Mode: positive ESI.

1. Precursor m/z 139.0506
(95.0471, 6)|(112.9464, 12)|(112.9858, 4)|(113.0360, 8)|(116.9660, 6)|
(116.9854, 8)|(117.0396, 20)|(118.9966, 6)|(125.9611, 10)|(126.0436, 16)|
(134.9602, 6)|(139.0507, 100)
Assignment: Best ion formula, uncertain: C6H7N2O2+. This scan alone may not settle the call. Retention time: 1.7 min.

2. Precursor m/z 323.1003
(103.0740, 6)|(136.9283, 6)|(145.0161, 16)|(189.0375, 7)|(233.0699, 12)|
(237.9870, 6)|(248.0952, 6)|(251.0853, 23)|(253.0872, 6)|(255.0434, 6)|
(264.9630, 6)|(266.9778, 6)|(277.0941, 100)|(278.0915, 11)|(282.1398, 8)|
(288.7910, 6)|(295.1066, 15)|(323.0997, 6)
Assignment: Best ion formula, uncertain: C18H15N2O4+. This scan alone may not settle the call. Retention time: 1.8 min.

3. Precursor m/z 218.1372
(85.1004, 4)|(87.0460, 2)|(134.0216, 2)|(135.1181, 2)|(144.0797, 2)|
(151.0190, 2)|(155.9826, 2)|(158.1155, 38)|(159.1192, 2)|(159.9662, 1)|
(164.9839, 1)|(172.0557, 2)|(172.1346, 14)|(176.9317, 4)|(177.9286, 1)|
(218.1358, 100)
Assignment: Precursor loses C2H4O2 to 158.1155. Fragments with one fitting formula: 85.1004 C6H13+. Retention time: 1.8 min.

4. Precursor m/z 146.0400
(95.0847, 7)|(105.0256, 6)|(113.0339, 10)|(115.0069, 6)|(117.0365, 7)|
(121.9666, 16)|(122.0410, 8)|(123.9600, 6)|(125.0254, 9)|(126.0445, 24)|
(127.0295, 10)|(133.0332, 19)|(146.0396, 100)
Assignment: Unassigned. Retention time: 1.8 min.

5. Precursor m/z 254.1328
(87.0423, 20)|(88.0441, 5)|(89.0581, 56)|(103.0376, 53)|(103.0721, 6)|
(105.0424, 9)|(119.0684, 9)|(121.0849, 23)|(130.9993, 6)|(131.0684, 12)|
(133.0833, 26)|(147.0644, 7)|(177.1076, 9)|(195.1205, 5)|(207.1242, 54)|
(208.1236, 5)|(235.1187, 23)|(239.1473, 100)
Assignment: Probably not a sample metabolite as such: magnesium adduct ion, MgC8H21N3O3Na+. Confidence 0.52. Retention time: 1.8 min.

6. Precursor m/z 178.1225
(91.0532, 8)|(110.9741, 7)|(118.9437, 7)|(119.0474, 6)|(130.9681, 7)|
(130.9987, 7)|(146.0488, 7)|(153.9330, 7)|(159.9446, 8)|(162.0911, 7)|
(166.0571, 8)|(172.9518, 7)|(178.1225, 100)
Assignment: C11H16NO+; most likely C11H15NO as [M+H]+. No structure assigned. Retention time: 1.9 min.

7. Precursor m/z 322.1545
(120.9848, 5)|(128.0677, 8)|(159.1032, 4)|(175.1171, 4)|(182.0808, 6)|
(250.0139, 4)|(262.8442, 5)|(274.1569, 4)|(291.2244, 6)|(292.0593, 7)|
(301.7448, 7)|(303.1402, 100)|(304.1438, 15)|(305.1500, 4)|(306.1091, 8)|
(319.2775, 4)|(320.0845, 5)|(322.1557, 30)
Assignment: Best ion formula, uncertain: C19H20N3O2+. Retention time: 2.0 min.

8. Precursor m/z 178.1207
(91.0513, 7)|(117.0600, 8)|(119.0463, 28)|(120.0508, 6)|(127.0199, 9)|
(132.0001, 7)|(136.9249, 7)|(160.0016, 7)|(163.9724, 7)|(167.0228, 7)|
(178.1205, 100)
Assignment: Best ion formula, uncertain: C9H17NNaO+. This scan alone may not settle the call. Retention time: 2.0 min.

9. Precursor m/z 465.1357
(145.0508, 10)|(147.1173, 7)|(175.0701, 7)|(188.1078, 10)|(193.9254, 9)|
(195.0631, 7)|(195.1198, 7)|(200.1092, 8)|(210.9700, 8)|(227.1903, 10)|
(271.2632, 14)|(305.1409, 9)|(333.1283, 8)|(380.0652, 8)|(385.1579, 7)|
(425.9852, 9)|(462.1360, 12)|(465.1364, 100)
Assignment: Best ion formula, uncertain: C20H26NaO11+. This scan alone may not settle the call. Retention time: 2.1 min.

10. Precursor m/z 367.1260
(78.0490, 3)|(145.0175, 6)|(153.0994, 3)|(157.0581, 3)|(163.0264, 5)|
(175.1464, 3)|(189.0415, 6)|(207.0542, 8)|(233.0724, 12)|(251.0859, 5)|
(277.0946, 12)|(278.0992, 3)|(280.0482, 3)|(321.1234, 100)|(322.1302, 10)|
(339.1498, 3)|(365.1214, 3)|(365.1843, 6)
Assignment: Best ion formula, uncertain: C18H18F3N2O3+. This scan alone may not settle the call. Retention time: 2.1 min.

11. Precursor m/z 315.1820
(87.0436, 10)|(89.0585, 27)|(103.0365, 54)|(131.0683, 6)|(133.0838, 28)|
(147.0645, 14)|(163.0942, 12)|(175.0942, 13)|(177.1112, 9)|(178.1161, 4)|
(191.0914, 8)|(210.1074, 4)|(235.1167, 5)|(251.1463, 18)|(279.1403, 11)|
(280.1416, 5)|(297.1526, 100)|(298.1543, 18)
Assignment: Probably not a sample metabolite as such: magnesium adduct ion, MgC15H31O3S+. Confidence 0.50. Retention time: 2.2 min.

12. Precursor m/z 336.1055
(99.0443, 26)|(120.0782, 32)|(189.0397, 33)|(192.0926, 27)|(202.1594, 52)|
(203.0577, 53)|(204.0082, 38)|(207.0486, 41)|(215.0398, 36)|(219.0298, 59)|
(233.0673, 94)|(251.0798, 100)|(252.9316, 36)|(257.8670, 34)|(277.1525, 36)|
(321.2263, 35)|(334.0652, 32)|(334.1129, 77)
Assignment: Fragments with one fitting formula: 99.0443 C5H7O2+. Retention time: 2.2 min.

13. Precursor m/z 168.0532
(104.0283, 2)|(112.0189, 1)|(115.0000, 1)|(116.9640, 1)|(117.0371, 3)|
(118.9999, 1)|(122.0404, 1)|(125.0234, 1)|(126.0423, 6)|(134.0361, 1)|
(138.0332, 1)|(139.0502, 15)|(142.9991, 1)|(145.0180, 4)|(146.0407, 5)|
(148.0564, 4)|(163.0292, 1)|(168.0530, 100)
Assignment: Precursor loses C2H2O to 126.0423. Fragments with one fitting formula: 125.0234 C6H5O3+. Retention time: 2.2 min.

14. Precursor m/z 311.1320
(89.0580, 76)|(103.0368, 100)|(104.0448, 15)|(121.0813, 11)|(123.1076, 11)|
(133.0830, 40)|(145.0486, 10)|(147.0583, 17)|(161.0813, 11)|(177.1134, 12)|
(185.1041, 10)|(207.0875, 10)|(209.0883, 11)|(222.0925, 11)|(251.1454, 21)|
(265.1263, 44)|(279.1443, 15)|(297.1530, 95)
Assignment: Best ion formula, uncertain: C12H23O9+. This scan alone may not settle the call. Some main peaks are unassigned, so the spectrum may be mixed. Retention time: 2.2 min.

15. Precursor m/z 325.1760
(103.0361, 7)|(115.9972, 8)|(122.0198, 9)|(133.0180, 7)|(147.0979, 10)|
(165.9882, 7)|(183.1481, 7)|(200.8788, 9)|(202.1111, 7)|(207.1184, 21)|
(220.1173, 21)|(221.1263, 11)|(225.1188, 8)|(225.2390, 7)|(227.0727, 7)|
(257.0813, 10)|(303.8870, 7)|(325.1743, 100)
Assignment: Best ion formula, uncertain: C16H25N2O5+. This scan alone may not settle the call. Retention time: 2.2 min.

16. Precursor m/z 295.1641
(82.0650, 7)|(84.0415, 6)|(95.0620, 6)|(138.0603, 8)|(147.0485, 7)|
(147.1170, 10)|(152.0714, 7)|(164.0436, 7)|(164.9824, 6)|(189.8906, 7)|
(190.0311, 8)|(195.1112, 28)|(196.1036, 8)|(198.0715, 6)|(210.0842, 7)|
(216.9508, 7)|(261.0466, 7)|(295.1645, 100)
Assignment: Ion formula C15H23N2O4+; adduct and structure open. This scan alone may not settle the call. Retention time: 2.2 min.

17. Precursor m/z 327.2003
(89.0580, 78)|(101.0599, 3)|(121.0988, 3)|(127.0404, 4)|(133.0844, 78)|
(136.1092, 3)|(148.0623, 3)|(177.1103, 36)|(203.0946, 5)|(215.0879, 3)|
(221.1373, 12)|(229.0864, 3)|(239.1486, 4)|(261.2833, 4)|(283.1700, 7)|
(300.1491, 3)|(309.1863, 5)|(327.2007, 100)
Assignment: Ion formula C14H31O8+; adduct and structure open. This scan alone may not settle the call. Some main peaks are unassigned, so the spectrum may be mixed. Retention time: 2.3 min.

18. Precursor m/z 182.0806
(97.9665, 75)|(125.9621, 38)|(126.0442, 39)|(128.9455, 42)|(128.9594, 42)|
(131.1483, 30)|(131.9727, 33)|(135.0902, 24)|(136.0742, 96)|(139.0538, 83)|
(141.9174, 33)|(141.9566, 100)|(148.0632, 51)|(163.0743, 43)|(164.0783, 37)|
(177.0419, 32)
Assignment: Ion formula C9H12NO3+; adduct and structure open. This scan alone may not settle the call. Some main peaks are unassigned, so the spectrum may be mixed. Retention time: 2.3 min.

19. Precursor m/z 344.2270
(89.0583, 40)|(133.0841, 37)|(177.1109, 15) = C8H17O4+ from *CCOCCOCCOCCO|(183.0766, 3)|(221.1379, 4)|
(239.1470, 3)|(283.1746, 3)|(327.1997, 100) = C14H31O8+ (loss of NH3)|(328.2031, 16)|(344.2260, 7) = precursor
Assignment: [M+NH4]+ of C14H30O8, probably heptaethylene glycol, OCCOCCOCCOCCOCCOCCOCCO. Likely class: Organooxygen compounds. This scan alone may not settle the call. Confidence 0.89. Retention time: 2.3 min.
Structure candidates for C14H30O8 [M+NH4]+, most likely first: heptaethylene glycol, OCCOCCOCCOCCOCCOCCOCCO: 0.89; not listed: 0.11

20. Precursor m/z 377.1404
(106.1425, 1)|(116.0659, 2)|(130.9952, 1) = C2H4NaO5+|(216.1433, 1)|(233.0667, 5)|
(247.0740, 1)|(248.0292, 1)|(248.0872, 1)|(251.0765, 3) = C9H15O8+|(261.1291, 2) = C10H22NaO6+|
(277.0981, 5)|(292.1077, 1)|(303.1072, 2) = C13H19O8+ (loss of CH7NaO2)|(319.1349, 22) = C12H24NaO8+ (loss of C2H2O2)|(320.1385, 3)|
(321.1281, 4)|(322.1311, 1)|(377.1396, 100) = precursor
Assignment: Best ion formula, uncertain: C14H26NaO10+. This scan alone may not settle the call. Confidence 0.90. Retention time: 2.4 min.

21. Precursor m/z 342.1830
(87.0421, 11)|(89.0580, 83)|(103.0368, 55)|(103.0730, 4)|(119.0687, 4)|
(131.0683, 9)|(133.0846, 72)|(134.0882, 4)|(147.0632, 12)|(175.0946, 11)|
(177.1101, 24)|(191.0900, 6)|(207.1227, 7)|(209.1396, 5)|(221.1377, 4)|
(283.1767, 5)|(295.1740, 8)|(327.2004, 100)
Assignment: Probably not a sample metabolite as such: magnesium adduct ion, MgC18H28N3S+. Confidence 0.64. Retention time: 2.4 min.

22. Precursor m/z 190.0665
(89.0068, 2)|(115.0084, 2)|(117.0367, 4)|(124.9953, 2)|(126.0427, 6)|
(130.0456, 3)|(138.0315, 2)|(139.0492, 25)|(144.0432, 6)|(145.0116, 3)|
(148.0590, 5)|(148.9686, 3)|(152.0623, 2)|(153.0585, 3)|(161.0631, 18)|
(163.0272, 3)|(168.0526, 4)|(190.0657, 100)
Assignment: Precursor loses C2H4O2 to 130.0456. Retention time: 2.4 min.

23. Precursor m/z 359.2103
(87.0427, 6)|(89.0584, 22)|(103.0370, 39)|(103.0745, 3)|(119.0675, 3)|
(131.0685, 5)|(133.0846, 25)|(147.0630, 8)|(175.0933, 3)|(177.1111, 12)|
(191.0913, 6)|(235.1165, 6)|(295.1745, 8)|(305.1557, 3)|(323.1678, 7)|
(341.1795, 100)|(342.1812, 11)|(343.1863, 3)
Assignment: Probably not a sample metabolite as such: magnesium adduct ion, MgC17H35O4S+. Confidence 0.81. Retention time: 2.4 min.

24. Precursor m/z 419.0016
(85.0265, 13) = C2H6NaO2+|(97.0276, 11) = C5H5O2+|(127.0384, 8) = C6H7O3+|(158.9965, 9)|(163.0119, 8) = C4H9ClNaO3+|
(200.9915, 14) = C6H7ClNaO4+|(218.9726, 9)|(221.0182, 20) = C6H11ClNaO5+|(226.9903, 8)|(236.9767, 25) = C5H7ClNaO7+|
(238.9834, 24) = C6H10Cl2NaO4+|(268.9902, 9) = C10H12Cl3O2+|(290.9949, 10) = C9H14Cl3O4+|(309.0029, 10)|(326.9823, 29)|
(401.2350, 8)|(417.2344, 8)|(419.0035, 100) = precursor
Assignment: Best ion formula, uncertain: C12H19Cl3NaO8+. This scan alone may not settle the call. Confidence 0.68. Retention time: 2.4 min.
Structure candidates for C12H19Cl3O8 [M+Na]+, most likely first: Sucralose, OCC1OC(OC2(CCl)OC(CCl)C(O)C2O)C(O)C(O)C1Cl: 0.18; OCC1OC(CCl)(OC2OC(CCl)C(Cl)C(O)C2O)C(O)C1O: 0.09; OC1C(CCl)OC(OC2(CCl)OC(CCl)C(O)C2O)C(O)C1O: 0.06; OCC1(OC2OC(CCl)C(Cl)C(O)C2O)OC(CCl)C(O)C1O: 0.04; CC1(OC2OC(CO)C(Cl)C(O)C2O)OC(C(Cl)Cl)C(O)C1O: 0.03; not listed: 0.60

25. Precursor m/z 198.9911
(76.9769, 9)|(85.0283, 100) = C4H5O2+|(86.0306, 5)|(90.9944, 8) = C3H4ClO+|(105.0064, 4)|
(109.0622, 5)|(117.0119, 4)|(121.0023, 12)|(127.0396, 5)|(131.0074, 3)|
(138.9632, 5)|(145.0021, 11)|(152.9835, 5)|(154.0920, 7)|(159.9413, 4)|
(189.1211, 13)|(198.9926, 15) = precursor
Assignment: Best ion formula, uncertain: C6H9Cl2O3+. May be an in-source fragment. Confidence 0.78. Retention time: 2.5 min.

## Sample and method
Organism or sample type: Homo sapiens
Instrument: maXis impact HD
Sample metadata: method: reverse-phase C18 LC-MS, maXis Impact HD qTOF; extract: 90% ethanol-water; material: stool (fecal swab)
Project: American Gut Phase 1 - Metabolomics
Tags: human, stool, fecal, metabolome
